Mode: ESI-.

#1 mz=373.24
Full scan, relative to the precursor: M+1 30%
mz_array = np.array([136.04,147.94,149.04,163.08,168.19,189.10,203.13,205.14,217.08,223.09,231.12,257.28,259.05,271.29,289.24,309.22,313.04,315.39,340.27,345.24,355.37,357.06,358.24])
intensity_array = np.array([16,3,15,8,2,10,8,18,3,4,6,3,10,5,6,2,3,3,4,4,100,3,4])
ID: Tentative composition C23H33O4-. This scan alone may not settle the call. Elutes at 84.4 min. CE 35.

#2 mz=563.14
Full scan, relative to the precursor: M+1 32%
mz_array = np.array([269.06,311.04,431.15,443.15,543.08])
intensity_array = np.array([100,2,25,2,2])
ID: Tentative composition C26H27O14-. This spectrum alone may not be enough to confirm it. Elutes at 84.1 min. CE 35.

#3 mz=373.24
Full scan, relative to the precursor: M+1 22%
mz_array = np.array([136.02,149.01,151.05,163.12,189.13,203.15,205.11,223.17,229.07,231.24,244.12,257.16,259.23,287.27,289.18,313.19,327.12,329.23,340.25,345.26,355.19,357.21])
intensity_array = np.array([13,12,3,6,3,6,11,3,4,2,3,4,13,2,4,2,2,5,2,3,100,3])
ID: Tentative composition C23H33O4-. This scan alone may not settle the call. Elutes at 84.5 min. CE 35.

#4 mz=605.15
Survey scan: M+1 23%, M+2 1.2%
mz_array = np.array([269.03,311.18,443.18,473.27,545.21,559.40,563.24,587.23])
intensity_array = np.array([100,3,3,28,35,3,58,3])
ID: Tentative composition C28H29O15-. This scan alone may not settle the call. Elutes at 84.0 min. CE 35.

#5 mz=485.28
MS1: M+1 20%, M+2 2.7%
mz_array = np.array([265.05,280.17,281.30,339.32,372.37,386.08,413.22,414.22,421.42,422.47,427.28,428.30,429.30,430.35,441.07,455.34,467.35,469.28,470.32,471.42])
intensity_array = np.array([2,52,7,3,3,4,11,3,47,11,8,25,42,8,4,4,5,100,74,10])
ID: Tentative composition C29H42O4P-. This spectrum alone may not be enough to confirm it. Elutes at 84.3 min. CE 35.

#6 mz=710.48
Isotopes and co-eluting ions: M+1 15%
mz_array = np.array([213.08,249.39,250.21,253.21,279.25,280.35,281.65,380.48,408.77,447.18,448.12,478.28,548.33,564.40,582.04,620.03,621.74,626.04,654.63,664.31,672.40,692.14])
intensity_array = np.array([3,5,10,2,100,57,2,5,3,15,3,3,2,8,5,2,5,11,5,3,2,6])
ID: Tentative composition C40H70O8P-. What was isolated is the M+1 isotope of that ion. Elutes at 83.9 min. CE 35.

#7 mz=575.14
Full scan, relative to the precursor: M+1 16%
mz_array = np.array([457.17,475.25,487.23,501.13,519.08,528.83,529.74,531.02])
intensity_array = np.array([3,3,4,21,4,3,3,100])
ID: Tentative composition C27H27O14-. This ion alone may not settle the call. Elutes at 84.3 min. CE 35.

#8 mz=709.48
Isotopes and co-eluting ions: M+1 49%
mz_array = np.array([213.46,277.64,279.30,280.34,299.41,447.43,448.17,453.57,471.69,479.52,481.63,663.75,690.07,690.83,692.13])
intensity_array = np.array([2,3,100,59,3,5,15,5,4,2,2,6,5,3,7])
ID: The ion is C40H70O8P-. This scan alone may not settle the call. Elutes at 84.4 min. CE 35.

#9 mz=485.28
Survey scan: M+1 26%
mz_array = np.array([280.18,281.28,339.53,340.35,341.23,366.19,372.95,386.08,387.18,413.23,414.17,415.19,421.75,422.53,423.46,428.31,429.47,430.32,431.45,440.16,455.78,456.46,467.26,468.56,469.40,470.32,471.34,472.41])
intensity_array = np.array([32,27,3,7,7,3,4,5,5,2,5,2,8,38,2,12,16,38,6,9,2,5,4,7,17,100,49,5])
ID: Tentative composition C29H42O4P-. This spectrum alone may not be enough to confirm it. Elutes at 84.2 min. CE 35.

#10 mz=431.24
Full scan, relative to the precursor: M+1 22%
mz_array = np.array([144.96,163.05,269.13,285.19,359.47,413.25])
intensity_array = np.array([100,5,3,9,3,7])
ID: The ion is C25H35O6-. This scan alone may not settle the call. Elutes at 84.3 min. CE 35.

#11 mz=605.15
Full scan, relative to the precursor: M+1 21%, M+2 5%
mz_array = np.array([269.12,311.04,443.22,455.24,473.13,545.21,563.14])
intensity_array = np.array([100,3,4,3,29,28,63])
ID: Tentative composition C28H29O15-. This scan alone may not settle the call. Elutes at 84.0 min. CE 35.

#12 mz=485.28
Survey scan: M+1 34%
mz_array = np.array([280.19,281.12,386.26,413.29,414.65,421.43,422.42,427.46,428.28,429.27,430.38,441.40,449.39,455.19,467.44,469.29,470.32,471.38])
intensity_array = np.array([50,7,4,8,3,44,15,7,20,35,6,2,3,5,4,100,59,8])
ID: Tentative composition C29H42O4P-. This spectrum alone may not be enough to confirm it. Elutes at 84.4 min. CE 35.

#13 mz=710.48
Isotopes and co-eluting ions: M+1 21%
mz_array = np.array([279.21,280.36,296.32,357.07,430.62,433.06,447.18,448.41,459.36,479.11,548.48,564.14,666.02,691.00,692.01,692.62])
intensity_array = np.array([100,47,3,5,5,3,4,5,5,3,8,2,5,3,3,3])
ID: Tentative composition C40H70O8P-. What was isolated is the M+1 isotope of that ion. Elutes at 84.0 min. CE 35.

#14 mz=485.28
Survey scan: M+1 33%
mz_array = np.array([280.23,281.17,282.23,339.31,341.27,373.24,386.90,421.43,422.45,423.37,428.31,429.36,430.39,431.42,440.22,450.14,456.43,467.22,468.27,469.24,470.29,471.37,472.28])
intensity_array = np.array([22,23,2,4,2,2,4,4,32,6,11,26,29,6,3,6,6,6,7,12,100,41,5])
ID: Tentative composition C29H42O4P-. This spectrum alone may not be enough to confirm it. Elutes at 84.1 min. CE 35.

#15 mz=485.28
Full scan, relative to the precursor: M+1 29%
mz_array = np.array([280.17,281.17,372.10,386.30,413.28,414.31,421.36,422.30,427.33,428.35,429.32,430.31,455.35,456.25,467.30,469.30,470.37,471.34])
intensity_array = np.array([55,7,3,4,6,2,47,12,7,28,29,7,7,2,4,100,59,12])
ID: Tentative composition C29H42O4P-. This spectrum alone may not be enough to confirm it. Elutes at 83.9 min. CE 35.

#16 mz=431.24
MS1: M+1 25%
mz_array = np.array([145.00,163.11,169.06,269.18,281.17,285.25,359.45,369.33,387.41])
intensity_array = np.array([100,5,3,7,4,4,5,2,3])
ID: The ion is C25H35O6-. This scan alone may not settle the call. Elutes at 84.4 min. CE 35.

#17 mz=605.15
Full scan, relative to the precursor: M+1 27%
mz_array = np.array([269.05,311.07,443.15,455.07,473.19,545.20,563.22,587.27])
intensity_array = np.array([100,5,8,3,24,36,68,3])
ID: Tentative composition C28H29O15-. This scan alone may not settle the call. Elutes at 84.5 min. CE 35.

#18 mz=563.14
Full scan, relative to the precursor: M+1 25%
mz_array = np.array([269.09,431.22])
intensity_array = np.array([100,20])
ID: The ion is C26H27O14-. This scan alone may not settle the call. Elutes at 84.1 min. CE 35.

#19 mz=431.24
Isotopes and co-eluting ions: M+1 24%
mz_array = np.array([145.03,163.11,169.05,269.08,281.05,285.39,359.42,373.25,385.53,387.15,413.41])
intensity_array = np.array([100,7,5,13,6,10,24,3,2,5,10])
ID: Likely formula C25H36O6 ([M-H]-, ion C25H35O6-). This scan alone may not settle the call. Confidence 0.92. Elutes at 84.4 min. CE 35.

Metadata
Listed for the study as a whole: Petroselinum crispum, blank sample
Mass spectrometer: LTQ-FT (Thermo Fisher Scientific)
Sample metadata: treatment: greenhouse grown, 15N labeled; tissue: shoot; organism: Petroselinum crispum; cultivar: Paramount
Project: LC-MS analysis of parsley
